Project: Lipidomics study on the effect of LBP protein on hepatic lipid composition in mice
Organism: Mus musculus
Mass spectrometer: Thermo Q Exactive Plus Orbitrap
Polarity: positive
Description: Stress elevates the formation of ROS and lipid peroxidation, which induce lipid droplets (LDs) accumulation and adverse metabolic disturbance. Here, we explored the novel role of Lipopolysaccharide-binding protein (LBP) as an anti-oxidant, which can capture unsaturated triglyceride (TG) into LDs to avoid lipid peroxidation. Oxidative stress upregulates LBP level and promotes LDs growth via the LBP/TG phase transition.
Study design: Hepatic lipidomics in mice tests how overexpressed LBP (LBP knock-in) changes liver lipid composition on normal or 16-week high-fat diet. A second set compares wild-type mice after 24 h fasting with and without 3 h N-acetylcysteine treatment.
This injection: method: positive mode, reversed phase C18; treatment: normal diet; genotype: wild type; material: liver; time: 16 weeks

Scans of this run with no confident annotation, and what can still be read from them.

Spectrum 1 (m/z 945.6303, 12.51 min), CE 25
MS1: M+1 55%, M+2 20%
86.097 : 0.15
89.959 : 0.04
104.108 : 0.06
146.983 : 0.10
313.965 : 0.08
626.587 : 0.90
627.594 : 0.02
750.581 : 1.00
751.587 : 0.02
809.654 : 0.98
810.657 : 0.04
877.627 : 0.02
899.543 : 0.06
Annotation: By mass alone: 104.108 C5H14NO+, 86.097 C5H12N+. No confident formula. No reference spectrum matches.

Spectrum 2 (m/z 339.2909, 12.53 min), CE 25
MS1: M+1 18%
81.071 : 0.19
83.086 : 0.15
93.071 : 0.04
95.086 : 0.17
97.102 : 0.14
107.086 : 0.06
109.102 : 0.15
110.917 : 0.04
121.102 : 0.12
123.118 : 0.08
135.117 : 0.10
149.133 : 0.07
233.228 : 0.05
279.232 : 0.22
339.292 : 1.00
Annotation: The ion is C21H39O3+. Possibly formed in the source.
Peak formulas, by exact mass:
m/z 81.071 C6H9+
m/z 83.086 C6H11+
m/z 93.071 C7H9+
m/z 95.086 C7H11+
m/z 97.102 C7H13+
m/z 107.086 C8H11+
m/z 109.102 C8H13+
m/z 121.102 C9H13+
m/z 123.118 C9H15+
m/z 135.117 C10H15+
m/z 149.133 C11H17+
m/z 233.228 C17H29+
m/z 339.292 C21H39O3+ precursor

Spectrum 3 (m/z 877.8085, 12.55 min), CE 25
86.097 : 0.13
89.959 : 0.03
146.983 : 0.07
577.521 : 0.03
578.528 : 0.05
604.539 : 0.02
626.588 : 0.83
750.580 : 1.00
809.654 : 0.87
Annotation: The ion is C55H106NO6+. What was isolated is the M+1 isotope of that ion. The spectrum may be mixed.

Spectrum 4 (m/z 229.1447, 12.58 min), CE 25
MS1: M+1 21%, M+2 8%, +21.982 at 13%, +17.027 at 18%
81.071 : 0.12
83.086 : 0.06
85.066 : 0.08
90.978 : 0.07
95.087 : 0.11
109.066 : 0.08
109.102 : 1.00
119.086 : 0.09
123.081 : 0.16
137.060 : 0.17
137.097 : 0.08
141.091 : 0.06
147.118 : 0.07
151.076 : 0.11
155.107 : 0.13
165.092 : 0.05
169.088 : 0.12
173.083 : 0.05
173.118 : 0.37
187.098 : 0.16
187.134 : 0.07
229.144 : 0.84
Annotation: Neutral losses: C3H6 to 187.098. By mass alone: 173.083 C8H13O4+, 169.088 C9H13O3+, 137.097 C9H13O+, 123.081 C8H11O+, 109.102 C8H13+, 109.066 C7H9O+, 95.087 C7H11+, 85.066 C5H9O+, 83.086 C6H11+, 81.071 C6H9+. No confident formula. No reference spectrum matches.

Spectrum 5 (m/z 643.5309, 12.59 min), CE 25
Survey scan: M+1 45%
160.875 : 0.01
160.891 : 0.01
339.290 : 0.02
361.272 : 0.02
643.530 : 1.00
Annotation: The ion is C39H72NaO5+. A better scan would help confirm this.

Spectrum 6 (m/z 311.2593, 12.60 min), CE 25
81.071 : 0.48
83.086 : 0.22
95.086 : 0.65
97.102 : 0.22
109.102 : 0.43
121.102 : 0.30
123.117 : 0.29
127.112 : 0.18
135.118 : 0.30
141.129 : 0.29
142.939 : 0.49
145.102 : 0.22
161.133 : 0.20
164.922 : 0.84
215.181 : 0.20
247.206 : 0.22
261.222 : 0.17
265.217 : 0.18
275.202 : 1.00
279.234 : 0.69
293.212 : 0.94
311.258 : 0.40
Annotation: Ion formula probably C19H35O3+. Possibly formed in the source. The spectrum may be mixed.
Peak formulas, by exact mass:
m/z 81.071 C6H9+
m/z 83.086 C6H11+
m/z 95.086 C7H11+
m/z 97.102 C7H13+
m/z 109.102 C8H13+
m/z 121.102 C9H13+
m/z 123.117 C9H15+
m/z 127.112 C8H15O+
m/z 135.118 C10H15+
m/z 141.129 C9H17O+
m/z 145.102 C11H13+
m/z 161.133 C12H17+
m/z 215.181 C16H23+
m/z 279.234 C18H31O2+
m/z 311.258 C19H35O3+ precursor

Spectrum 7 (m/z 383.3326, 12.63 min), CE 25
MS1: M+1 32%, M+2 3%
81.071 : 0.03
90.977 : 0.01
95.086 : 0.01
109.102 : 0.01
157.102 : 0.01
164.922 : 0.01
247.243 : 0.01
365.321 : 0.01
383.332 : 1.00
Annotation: Likely formula C27H42O ([M+H]+, ion C27H43O+). Likely class: Steroids and steroid derivatives.
Peak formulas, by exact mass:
m/z 81.071 C6H9+
m/z 95.086 C7H11+
m/z 109.102 C8H13+
m/z 157.102 C12H13+
m/z 383.332 C27H43O+ precursor
Structure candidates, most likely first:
3,5-cholestadien-7-one, CC(C)CCCC(C)C1CCC2C3C(=O)C=C4C=CCCC4(C)C3CCC12C as [M+H]+, p=0.51
CC(C)CCCC(C)C1CCC2C3=CC=C4CC(=O)CCC4(C)C3CCC21C as [M+H]+, p=0.13
7-Oxocholesterol, CC(C)CCCC(C)C1CCC2C3C(=O)C=C4CC(O)CCC4(C)C3CCC12C as [M+H-H2O]+, p=0.04
CC(C)CCCC(C)C1CCC2C3C(C=O)=C4C=CCCC4(C)C3CCC12C as [M+H]+, p=0.04
something else, p=0.28

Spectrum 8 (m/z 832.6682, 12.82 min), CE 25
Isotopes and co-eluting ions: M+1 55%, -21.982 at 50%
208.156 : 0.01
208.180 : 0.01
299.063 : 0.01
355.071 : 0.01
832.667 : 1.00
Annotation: Likely siloxane background ion.

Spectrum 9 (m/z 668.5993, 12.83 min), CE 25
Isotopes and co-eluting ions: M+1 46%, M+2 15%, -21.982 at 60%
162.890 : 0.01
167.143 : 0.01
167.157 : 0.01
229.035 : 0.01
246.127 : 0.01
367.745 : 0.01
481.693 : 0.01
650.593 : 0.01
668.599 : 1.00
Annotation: The ion is C42H79NNaO3+. This ion alone may not settle the call.

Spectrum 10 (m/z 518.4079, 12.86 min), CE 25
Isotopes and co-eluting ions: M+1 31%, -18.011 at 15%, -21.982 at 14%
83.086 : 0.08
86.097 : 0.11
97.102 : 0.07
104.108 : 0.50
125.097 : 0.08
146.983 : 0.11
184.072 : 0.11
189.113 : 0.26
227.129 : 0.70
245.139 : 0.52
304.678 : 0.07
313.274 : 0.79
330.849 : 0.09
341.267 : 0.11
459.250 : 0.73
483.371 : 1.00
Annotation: Ion formula probably C28H56NO7+. The call may need more than this one scan.

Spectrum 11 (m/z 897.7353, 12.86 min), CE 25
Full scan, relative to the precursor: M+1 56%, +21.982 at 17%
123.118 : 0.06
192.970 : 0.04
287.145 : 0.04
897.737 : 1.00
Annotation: Ion formula probably C55H102KO6+.
Peak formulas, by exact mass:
m/z 123.118 C9H15+
m/z 897.737 C55H102KO6+ precursor

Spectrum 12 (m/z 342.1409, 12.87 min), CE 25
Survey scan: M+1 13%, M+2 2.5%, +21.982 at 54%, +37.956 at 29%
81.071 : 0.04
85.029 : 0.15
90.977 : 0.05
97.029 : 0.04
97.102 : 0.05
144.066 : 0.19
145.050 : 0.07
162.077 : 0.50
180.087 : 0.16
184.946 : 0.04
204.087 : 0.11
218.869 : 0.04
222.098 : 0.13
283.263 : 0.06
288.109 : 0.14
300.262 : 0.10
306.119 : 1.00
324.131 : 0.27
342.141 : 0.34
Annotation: Likely formula C12H23NO10 ([M+H]+, ion C12H24NO10+).
Peak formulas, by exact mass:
m/z 85.029 C4H5O2+
m/z 97.029 C5H5O2+
m/z 97.102 C7H13+
m/z 144.066 C6H10NO3+
m/z 145.050 C6H9O4+
m/z 162.077 C6H12NO4+
m/z 180.087 C6H14NO5+
m/z 288.109 C12H18NO7+
m/z 324.131 C12H22NO9+
m/z 342.141 C12H24NO10+ precursor
Structure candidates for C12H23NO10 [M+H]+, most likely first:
6-(alpha-glucosaminyl)-1D-myo-inositol, NC1C(OC2C(O)C(O)C(O)C(O)C2O)OC(CO)C(O)C1O, p=0.07
O=CC(NCC(=O)C(O)C(O)C(O)CO)C(O)C(O)C(O)CO (in silico), p=0.05
NC1C(OC(C(O)C=O)C(O)C(O)CO)OC(CO)C(O)C1O, p=0.04
O=C(CNC1C(O)OC(CO)C(O)C1O)C(O)C(O)C(O)CO, p=0.03
NC(C=O)C(O)C(OC1OC(CO)C(O)C(O)C1O)C(O)CO, p=0.03
something else, p=0.78

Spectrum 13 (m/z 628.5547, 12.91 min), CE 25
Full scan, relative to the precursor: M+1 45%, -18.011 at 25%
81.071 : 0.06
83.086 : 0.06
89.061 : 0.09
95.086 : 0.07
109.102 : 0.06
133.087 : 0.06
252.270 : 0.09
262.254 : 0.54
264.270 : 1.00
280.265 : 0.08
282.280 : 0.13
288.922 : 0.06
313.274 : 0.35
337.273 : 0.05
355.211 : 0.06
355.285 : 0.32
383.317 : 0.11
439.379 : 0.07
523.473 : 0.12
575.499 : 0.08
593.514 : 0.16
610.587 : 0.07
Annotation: Ion formula probably C37H74NO6+. The call may need more than this one scan.

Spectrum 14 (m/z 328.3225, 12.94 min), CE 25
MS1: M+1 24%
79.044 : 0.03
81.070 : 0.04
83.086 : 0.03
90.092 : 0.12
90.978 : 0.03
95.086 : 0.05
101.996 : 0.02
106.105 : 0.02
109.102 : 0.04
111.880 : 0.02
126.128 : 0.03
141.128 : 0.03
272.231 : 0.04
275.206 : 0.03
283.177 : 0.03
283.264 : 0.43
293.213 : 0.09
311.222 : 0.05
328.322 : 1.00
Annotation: The ion is C20H42NO2+.

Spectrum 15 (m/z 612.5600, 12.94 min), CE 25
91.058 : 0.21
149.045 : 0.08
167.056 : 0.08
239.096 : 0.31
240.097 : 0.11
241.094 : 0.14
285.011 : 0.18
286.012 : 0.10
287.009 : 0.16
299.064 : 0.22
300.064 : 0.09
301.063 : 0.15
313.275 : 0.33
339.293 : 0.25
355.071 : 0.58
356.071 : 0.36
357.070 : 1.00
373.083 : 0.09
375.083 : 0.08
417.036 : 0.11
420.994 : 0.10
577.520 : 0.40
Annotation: The ion is C37H74NO5+. Some main peaks are unassigned, so the spectrum may be mixed. The spectrum may be mixed.

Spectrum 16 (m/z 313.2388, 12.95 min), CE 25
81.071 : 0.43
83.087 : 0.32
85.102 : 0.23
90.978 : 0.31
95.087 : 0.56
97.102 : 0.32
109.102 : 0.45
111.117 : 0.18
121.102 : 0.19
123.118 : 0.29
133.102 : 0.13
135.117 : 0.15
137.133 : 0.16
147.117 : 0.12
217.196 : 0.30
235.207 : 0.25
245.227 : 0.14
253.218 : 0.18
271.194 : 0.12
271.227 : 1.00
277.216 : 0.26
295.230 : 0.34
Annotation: The ion is C18H33O4+. The spectrum may be mixed.
Peak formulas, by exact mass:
m/z 81.071 C6H9+
m/z 83.087 C6H11+
m/z 85.102 C6H13+
m/z 95.087 C7H11+
m/z 97.102 C7H13+
m/z 109.102 C8H13+
m/z 111.117 C8H15+
m/z 121.102 C9H13+
m/z 123.118 C9H15+
m/z 133.102 C10H13+
m/z 135.117 C10H15+
m/z 137.133 C10H17+
m/z 235.207 C16H27O+
m/z 253.218 C16H29O2+
m/z 271.194 C15H27O4+
m/z 295.230 C18H31O3+

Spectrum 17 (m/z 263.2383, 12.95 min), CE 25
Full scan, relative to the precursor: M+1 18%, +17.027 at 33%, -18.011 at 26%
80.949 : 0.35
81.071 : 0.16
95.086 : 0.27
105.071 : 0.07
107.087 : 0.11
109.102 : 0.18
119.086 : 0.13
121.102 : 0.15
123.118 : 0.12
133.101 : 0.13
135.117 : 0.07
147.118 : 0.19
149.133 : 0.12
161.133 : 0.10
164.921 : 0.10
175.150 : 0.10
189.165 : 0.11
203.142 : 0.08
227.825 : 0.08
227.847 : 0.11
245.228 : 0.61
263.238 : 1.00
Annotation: The ion is C18H31O+.
Peak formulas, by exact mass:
m/z 81.071 C6H9+
m/z 95.086 C7H11+
m/z 105.071 C8H9+
m/z 107.087 C8H11+
m/z 109.102 C8H13+
m/z 119.086 C9H11+
m/z 121.102 C9H13+
m/z 123.118 C9H15+
m/z 133.101 C10H13+
m/z 135.117 C10H15+
m/z 147.118 C11H15+
m/z 149.133 C11H17+
m/z 161.133 C12H17+
m/z 175.150 C13H19+
m/z 189.165 C14H21+
m/z 245.228 C18H29+
m/z 263.238 C18H31O+ precursor

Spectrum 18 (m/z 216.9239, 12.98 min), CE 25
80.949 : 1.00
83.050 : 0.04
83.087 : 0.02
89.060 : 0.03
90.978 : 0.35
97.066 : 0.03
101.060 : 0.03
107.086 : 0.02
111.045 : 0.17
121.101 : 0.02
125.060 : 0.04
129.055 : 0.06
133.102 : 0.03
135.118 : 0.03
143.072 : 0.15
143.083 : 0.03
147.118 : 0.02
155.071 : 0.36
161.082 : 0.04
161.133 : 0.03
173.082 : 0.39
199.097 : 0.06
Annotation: Likely salt cluster ion: C2H2O4ClNa4+. The spectrum may be mixed.

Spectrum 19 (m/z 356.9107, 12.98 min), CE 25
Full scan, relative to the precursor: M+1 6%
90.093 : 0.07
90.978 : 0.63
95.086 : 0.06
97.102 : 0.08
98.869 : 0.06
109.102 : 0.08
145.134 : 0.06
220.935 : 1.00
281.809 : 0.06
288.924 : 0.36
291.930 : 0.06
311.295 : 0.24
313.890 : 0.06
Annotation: By mass alone: 109.102 C8H13+, 97.102 C7H13+, 95.086 C7H11+, 90.093 C4H12NO+. No confident formula. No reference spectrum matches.

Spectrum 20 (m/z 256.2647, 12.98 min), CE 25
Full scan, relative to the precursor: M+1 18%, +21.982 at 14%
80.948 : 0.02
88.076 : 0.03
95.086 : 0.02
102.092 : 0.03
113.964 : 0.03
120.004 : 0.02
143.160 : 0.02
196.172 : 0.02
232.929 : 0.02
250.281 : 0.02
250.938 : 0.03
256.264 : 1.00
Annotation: Likely formula C16H33NO ([M+H]+, ion C16H34NO+).

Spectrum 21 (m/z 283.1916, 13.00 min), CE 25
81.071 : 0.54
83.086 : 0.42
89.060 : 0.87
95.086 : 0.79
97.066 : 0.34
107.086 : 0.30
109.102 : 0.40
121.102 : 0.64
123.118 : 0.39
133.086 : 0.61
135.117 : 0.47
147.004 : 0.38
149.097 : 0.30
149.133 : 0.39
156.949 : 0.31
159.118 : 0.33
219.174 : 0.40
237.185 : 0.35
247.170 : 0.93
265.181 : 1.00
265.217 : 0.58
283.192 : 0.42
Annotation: Likely formula C16H26O4 ([M+H]+, ion C16H27O4+). The spectrum may be mixed.
Peak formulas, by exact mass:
m/z 81.071 C6H9+
m/z 83.086 C6H11+
m/z 95.086 C7H11+
m/z 97.066 C6H9O+
m/z 107.086 C8H11+
m/z 109.102 C8H13+
m/z 121.102 C9H13+
m/z 123.118 C9H15+
m/z 135.117 C10H15+
m/z 149.097 C10H13O+
m/z 149.133 C11H17+
m/z 247.170 C16H23O2+
m/z 283.192 C16H27O4+ precursor

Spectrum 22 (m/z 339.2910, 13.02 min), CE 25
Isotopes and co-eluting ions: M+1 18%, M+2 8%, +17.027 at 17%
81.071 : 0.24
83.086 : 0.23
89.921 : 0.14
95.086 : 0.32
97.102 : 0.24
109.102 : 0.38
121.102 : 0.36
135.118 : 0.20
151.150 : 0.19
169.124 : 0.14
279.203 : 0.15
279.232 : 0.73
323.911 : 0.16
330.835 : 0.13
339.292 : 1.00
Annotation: The ion is C21H39O3+. Possibly formed in the source.
Peak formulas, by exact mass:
m/z 81.071 C6H9+
m/z 83.086 C6H11+
m/z 95.086 C7H11+
m/z 97.102 C7H13+
m/z 109.102 C8H13+
m/z 121.102 C9H13+
m/z 135.118 C10H15+
m/z 151.150 C11H19+
m/z 169.124 C10H17O2+
m/z 339.292 C21H39O3+ precursor
